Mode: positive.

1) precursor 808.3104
83.050 (493) C5H7O+ | 85.029 (280) C4H5O2+ | 87.045 (92) C4H7O2+ | 97.029 (813) C5H5O2+ | 111.044 (999) C6H7O2+ | 113.060 (92) C6H9O2+ | 115.039 (979) C5H7O3+ | 129.055 (284) C6H9O3+ | 153.055 (87) C8H9O3+ | 157.050 (143) C7H9O4+ | 171.065 (149) C8H11O4+ | 175.060 (855) C7H11O5+ | 189.076 (403) C8H13O5+ | 207.065 (267) C11H11O4+ | 225.076 (284) C11H13O5+ | 239.092 (271) C12H15O5+ | 243.087 (150) C11H15O6+ | 257.102 (95) C12H17O6+
Annotation: Best ion formula, uncertain: C31H54NO23+. It comes off at 2.8 min.

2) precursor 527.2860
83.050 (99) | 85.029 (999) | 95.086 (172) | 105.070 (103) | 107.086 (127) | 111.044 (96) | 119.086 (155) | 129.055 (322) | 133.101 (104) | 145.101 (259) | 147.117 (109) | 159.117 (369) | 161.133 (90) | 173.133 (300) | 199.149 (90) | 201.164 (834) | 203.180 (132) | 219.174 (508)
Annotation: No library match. Ranked ion formulas (unconfirmed): C27H43O10+, score 0.46. Precursor loses C12H20O10 to 203.180. By mass alone: 173.133 C13H17+, 161.133 C12H17+, 159.117 C12H15+, 147.117 C11H15+, 145.101 C11H13+, 133.101 C10H13+, 129.055 C6H9O3+, 119.086 C9H11+, 111.044 C6H7O2+, 107.086 C8H11+, 105.070 C8H9+, 95.086 C7H11+, 85.029 C4H5O2+, 83.050 C5H7O+. It comes off at 4.0 min.

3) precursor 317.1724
116.966 (30) | 191.072 (33) | 203.070 (187) | 252.896 (56) | 270.907 (46) | 285.146 (392) C16H22NaO3+ | 317.172 (999) C17H26NaO4+ precursor
Annotation: Best ion formula, uncertain: C17H26NaO4+. It comes off at 4.6 min.
Chance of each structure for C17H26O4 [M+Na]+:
  C=C1C(=O)OC2CC(C)C(CCC(C)(OC)OC)=CCC12 0.17
  Versicorin, COC1(CCO)OC2CC(C)C=C3C=CC(C)(O)C1(C)C32 0.08
  COCCC(=O)C1(C)C2C(=CC(C)CC2O)C=CC1(C)O 0.06
  not listed 0.69

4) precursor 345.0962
129.034 (26) | 158.997 (29) | 159.044 (36) | 170.997 (34) | 177.055 (41) C10H9O3+ | 189.055 (999) C11H9O3+ | 191.070 (106) C11H11O3+ | 209.081 (212) C11H13O4+ | 241.087 (38) | 255.065 (36) | 261.028 (54) | 269.081 (25) | 279.040 (24) | 283.061 (30) | 304.080 (135) | 313.071 (33) | 321.049 (67) | 345.098 (62) C18H17O7+ precursor
Annotation: Best ion formula, uncertain: C18H17O7+. It comes off at 2.7 min.

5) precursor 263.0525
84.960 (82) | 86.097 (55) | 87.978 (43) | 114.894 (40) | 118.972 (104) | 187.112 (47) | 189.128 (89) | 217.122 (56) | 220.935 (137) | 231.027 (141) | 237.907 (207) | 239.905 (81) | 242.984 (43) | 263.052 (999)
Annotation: Likely inorganic or metal-containing ion. It comes off at 2.0 min.

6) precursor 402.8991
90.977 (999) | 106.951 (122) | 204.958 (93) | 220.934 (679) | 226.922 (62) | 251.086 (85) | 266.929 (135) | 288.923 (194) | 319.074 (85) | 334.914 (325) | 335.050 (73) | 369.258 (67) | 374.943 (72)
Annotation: Likely inorganic or metal-containing ion. It comes off at 0.6 min.

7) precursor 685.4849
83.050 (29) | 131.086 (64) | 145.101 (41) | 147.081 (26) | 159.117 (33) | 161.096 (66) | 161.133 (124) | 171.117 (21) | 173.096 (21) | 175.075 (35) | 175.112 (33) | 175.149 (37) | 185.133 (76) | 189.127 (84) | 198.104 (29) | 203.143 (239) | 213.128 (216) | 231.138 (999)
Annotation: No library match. Ranked ion formulas (unconfirmed): C33H69N2O12+, score 0.38. By mass alone: 161.133 C12H17+, 131.086 C10H11+. It comes off at 11.0 min.

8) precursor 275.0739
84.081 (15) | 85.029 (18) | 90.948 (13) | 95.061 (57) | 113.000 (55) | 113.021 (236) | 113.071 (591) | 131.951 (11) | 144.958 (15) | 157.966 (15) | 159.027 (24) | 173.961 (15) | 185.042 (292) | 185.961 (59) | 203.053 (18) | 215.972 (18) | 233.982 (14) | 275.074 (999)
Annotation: Ion C9H16NaO8+, likely [M+Na]+ of C9H16O8; structure open. It comes off at 0.7 min.

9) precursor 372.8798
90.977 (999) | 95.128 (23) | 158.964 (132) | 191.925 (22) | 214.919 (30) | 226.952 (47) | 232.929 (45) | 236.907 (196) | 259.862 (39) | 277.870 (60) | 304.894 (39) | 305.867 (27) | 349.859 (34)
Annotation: Likely inorganic or metal-containing ion. It comes off at 14.2 min.

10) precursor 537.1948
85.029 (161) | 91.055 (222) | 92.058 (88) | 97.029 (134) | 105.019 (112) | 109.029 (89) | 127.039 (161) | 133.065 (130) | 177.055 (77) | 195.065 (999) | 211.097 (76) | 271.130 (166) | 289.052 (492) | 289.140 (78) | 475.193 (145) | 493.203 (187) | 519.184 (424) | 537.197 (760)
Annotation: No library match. Formula: undetermined. By mass alone: 127.039 C6H7O3+, 109.029 C6H5O2+, 105.019 C3H5O4+, 97.029 C5H5O2+, 91.055 C7H7+, 85.029 C4H5O2+. Possible markers: 91.055 (benzyl or tropylium). It comes off at 3.1 min.

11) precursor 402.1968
80.003 (11) | 81.034 (23) | 85.029 (999) C4H5O2+ | 91.040 (57) C3H7O3+ | 97.029 (213) C5H5O2+ | 99.045 (54) C5H7O2+ | 109.029 (92) C6H5O2+ | 127.039 (381) C6H7O3+ | 145.049 (655) C6H9O4+ | 163.060 (139) C6H11O5+ | 163.854 (14) | 193.879 (15) | 318.276 (16) | 325.112 (16)
Annotation: Tentatively CCCOC1OC(CO)C(OC2OC(CO)C(O)C(O)C2O)C(O)C1O or a related isomer (C15H28O11, [M+NH4]+). Class: Organooxygen compounds. It comes off at 1.2 min.
Chance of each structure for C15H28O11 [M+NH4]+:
  CCCOC1OC(CO)C(OC2OC(CO)C(O)C(O)C2O)C(O)C1O 0.12
  CCCOC1OC(COC2OC(CO)C(O)C(O)C2O)C(O)C(O)C1O 0.11
  not listed 0.77

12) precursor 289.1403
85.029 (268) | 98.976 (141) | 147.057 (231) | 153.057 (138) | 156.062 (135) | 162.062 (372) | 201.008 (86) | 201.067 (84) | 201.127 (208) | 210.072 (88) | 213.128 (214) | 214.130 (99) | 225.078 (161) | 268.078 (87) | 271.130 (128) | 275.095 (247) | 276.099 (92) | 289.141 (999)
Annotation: Best ion formula, uncertain: C15H22NaO4+. This ion alone may not settle the call. It comes off at 3.4 min.

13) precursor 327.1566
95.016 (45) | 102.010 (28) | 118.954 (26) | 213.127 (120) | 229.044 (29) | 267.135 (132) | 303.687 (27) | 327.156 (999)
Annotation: Best ion formula, uncertain: C18H24NaO4+. It comes off at 5.4 min.

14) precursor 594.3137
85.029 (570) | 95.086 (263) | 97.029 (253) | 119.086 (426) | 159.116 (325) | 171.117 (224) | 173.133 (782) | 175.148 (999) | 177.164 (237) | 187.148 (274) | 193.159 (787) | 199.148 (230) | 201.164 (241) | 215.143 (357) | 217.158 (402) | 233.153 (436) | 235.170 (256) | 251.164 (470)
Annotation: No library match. Formula: undetermined. By mass alone: 173.133 C13H17+, 171.117 C13H15+, 119.086 C9H11+, 97.029 C5H5O2+, 95.086 C7H11+, 85.029 C4H5O2+. It comes off at 2.9 min.

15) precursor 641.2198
173.057 (33) C9H10NaO2+ | 195.065 (30) C10H11O4+ | 205.047 (11) | 217.047 (165) C10H10NaO4+ | 247.060 (11) | 259.058 (17) C12H12NaO5+ | 271.093 (14) | 289.069 (24) C13H14NaO6+ | 319.077 (10) | 345.095 (20) C16H18NaO7+ | 361.089 (284) C16H18NaO8+ | 362.096 (10) | 363.103 (15) | 485.366 (13) | 592.191 (30) | 593.199 (114) C30H34NaO11+ | 611.208 (25) | 641.220 (999) C31H38NaO13+ precursor
Annotation: Best ion formula, uncertain: C31H38NaO13+. It comes off at 3.2 min.

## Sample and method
Source: Stachytarpheta cayennensis
Acquired on: Q Exactive
Sample: extract: methanol-water (4:1); latitude and longitude as deposited: 21.63 N, 158.04 W; material: plant; method: C18 reverse phase, positive mode, Q Exactive
Data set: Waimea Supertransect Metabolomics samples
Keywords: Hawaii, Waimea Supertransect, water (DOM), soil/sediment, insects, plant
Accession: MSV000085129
